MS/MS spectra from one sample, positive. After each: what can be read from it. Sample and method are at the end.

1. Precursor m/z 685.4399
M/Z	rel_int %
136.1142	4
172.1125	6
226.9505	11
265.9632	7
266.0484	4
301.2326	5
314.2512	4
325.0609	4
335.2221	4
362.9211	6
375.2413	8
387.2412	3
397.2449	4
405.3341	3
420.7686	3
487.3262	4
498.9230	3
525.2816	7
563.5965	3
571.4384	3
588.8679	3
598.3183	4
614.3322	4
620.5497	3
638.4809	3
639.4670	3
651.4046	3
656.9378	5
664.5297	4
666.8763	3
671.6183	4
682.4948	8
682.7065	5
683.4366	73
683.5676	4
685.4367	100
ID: Composition C42H63NaO4P+; not identified further. This ion alone may not settle the call. It comes off at 715 s.

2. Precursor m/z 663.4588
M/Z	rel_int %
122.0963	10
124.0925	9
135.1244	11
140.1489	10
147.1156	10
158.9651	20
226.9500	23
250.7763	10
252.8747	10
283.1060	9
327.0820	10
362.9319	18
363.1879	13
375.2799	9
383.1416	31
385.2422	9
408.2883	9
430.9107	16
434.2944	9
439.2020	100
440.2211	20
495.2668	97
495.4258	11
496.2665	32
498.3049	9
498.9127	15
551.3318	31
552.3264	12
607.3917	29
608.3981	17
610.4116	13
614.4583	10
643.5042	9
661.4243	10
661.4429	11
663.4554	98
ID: Ion formula probably C42H64O4P+. It comes off at 701 s.
Chance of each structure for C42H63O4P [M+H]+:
Tris(2,4-di-tert-butylphenyl)phosphate, CC(C)(C)c1ccc(OP(=O)(Oc2ccc(C(C)(C)C)cc2C(C)(C)C)Oc2ccc(C(C)(C)C)cc2C(C)(C)C)c(C(C)(C)C)c1 0.18
tris(2,6-ditert-butylphenyl) phosphate, CC(C)(C)c1cccc(C(C)(C)C)c1OP(=O)(Oc1c(C(C)(C)C)cccc1C(C)(C)C)Oc1c(C(C)(C)C)cccc1C(C)(C)C 0.06
tris(2,5-ditert-butylphenyl) phosphate, CC(C)(C)c1ccc(C(C)(C)C)c(OP(=O)(Oc2cc(C(C)(C)C)ccc2C(C)(C)C)Oc2cc(C(C)(C)C)ccc2C(C)(C)C)c1 0.04
other 0.72
Peak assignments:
147.1156 C11H15+
283.1060 C14H20O4P+
383.1416 C22H24O4P+
439.2020 C26H32O4P+
495.2668 C30H40O4P+
551.3318 C34H48O4P+
607.3917 C38H56O4P+ (C4H8 lost)
663.4554 C42H64O4P+ (precursor)

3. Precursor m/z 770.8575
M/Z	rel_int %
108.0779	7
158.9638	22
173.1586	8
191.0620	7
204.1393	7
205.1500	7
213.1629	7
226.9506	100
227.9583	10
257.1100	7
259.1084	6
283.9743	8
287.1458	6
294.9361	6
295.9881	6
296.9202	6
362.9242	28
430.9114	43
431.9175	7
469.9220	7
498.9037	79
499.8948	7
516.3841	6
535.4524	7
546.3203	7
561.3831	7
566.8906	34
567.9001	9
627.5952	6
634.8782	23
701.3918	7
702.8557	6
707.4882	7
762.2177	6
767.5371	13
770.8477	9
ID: Reads as salt cluster ion (C11H7O18F6Na10+). It comes off at 746 s.

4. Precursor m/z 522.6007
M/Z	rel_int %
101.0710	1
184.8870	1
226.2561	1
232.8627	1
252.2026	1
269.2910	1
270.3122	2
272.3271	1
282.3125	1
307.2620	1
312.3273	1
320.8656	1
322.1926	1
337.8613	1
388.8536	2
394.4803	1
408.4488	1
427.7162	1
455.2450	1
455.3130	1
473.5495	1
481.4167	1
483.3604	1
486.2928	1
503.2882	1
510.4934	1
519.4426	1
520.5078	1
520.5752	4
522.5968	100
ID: Ion formula probably C36H76N+. This scan alone may not settle the call. It comes off at 711 s.

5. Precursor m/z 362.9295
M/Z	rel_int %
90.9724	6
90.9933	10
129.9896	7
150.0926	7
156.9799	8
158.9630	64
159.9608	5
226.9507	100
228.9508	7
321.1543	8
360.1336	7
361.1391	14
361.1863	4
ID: Likely inorganic or metal-containing ion. It comes off at 705 s.

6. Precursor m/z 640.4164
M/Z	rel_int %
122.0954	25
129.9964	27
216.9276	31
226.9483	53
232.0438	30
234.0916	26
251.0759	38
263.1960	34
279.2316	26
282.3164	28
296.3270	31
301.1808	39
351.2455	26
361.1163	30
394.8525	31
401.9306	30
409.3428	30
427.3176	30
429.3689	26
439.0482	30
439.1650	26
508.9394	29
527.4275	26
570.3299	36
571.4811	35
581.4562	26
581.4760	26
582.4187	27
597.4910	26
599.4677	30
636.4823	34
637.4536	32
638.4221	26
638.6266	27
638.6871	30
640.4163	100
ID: Ion formula probably C33H60NaO10+. The selected precursor is its M+1 isotope peak. It comes off at 694 s.

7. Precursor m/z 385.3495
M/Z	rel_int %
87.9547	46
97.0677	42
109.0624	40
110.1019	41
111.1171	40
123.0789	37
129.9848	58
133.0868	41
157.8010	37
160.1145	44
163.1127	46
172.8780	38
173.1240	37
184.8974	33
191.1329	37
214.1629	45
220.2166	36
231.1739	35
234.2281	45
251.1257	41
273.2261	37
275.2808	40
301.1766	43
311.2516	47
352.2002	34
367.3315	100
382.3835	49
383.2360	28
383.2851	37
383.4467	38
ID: Ion formula probably C27H45O+. This scan alone may not settle the call. It comes off at 703 s.

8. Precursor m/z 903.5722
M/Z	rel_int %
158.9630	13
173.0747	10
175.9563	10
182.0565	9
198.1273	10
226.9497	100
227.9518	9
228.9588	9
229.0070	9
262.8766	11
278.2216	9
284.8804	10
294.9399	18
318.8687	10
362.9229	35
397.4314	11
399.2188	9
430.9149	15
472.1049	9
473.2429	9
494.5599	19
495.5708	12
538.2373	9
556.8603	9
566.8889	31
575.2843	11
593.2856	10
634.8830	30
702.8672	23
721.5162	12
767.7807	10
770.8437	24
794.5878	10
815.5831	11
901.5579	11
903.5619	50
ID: Ion formula probably C55H75N4O7+. This scan alone may not settle the call. Some main peaks are unassigned, so the spectrum may be mixed. It comes off at 715 s.

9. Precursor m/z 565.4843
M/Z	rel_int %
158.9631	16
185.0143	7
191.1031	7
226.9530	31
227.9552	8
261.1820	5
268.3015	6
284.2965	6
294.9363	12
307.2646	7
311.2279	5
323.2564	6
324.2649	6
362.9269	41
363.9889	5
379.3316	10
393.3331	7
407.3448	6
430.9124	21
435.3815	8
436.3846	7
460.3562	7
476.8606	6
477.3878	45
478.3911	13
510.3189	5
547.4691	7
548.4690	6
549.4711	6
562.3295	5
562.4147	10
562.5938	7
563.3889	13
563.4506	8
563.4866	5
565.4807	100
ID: Ion formula probably C35H65O5+. This scan alone may not settle the call. Some main peaks are unassigned, so the spectrum may be mixed. It comes off at 699 s.

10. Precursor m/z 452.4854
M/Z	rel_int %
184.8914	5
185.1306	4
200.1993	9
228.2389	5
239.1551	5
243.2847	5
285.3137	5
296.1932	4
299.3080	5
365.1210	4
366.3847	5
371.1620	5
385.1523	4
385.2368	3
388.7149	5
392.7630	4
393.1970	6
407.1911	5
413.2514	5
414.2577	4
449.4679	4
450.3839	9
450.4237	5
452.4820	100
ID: Ion formula probably C30H62NO+. This scan alone may not settle the call. It comes off at 743 s.

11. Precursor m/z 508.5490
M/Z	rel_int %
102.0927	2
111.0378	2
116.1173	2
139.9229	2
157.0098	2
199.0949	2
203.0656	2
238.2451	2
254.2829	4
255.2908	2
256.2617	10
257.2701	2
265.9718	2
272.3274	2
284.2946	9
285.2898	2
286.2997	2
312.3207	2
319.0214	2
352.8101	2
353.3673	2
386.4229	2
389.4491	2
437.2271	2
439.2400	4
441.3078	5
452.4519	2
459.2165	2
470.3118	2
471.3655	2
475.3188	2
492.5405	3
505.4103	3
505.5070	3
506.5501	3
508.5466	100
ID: Ion formula probably C34H70NO+. This scan alone may not settle the call. It comes off at 708 s.

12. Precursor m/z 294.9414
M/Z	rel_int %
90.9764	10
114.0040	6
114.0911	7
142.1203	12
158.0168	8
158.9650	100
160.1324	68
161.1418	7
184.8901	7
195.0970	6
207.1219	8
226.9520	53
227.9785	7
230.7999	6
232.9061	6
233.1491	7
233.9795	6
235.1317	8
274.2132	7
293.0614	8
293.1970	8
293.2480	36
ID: Likely inorganic or metal-containing ion. It comes off at 707 s.

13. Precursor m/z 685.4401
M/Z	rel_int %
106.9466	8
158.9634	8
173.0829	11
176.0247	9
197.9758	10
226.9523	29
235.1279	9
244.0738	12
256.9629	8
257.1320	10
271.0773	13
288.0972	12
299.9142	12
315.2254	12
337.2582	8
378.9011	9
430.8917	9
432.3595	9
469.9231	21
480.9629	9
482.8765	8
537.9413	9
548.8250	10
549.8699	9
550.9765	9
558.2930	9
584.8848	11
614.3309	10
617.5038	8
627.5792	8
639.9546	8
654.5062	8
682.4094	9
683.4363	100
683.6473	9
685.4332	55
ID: Ion formula probably C42H63NaO4P+. This ion alone may not settle the call. Some main peaks are unassigned, so the spectrum may be mixed. It comes off at 749 s.

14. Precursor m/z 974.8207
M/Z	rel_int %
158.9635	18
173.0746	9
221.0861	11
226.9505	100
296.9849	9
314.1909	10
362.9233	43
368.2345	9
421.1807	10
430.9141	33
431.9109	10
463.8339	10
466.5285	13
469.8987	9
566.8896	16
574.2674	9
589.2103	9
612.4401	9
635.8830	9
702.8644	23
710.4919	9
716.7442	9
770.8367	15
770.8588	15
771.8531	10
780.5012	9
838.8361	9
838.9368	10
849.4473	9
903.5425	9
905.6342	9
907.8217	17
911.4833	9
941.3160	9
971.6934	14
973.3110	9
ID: Ion formula probably C63H108NO6+. Some main peaks are unassigned, so the spectrum may be mixed. It comes off at 731 s.

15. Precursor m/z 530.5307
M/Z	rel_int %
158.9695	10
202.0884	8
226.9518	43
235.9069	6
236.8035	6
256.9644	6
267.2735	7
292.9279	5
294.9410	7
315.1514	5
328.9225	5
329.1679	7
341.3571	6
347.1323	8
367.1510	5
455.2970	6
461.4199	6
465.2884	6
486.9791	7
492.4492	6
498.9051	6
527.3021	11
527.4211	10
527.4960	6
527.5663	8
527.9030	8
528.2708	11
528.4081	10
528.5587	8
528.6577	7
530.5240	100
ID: Ion formula probably C34H69NNaO+. This ion alone may not settle the call. It comes off at 705 s.

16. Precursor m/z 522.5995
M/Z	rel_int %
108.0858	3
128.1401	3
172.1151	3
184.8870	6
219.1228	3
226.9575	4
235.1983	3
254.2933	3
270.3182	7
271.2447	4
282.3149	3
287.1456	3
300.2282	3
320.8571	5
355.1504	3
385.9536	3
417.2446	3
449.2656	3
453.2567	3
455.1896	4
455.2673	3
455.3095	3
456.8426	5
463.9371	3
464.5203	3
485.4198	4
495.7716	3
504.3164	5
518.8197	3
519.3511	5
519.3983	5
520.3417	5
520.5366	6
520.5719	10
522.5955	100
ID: Ion formula probably C36H76N+. This scan alone may not settle the call. It comes off at 680 s.

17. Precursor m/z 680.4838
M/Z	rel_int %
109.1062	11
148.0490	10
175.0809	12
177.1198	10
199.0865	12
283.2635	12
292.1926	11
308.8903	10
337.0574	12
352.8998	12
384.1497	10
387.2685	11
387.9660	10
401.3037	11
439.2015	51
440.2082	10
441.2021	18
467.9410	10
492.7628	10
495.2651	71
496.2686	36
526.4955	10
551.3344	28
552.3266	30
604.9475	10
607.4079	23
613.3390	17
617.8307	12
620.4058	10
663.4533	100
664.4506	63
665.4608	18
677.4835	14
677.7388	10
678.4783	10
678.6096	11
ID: Ion formula probably C42H67NO4P+. This scan alone may not settle the call. It comes off at 706 s.
Peak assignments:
439.2015 C26H32O4P+
495.2651 C30H40O4P+
526.4955 C36H64NO+
551.3344 C34H48O4P+
552.3266 C33H47NO4P+
663.4533 C42H64O4P+ (NH3 lost)
664.4506 C41H63NO4P+ (CH4 lost)

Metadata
Source: Cyanobacteria
Instrument: maXis
Preparation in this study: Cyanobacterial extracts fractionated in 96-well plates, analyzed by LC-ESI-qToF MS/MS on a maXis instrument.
Method: LC-ESI-qToF MS/MS, maXis
Data set: Cyanobacteria
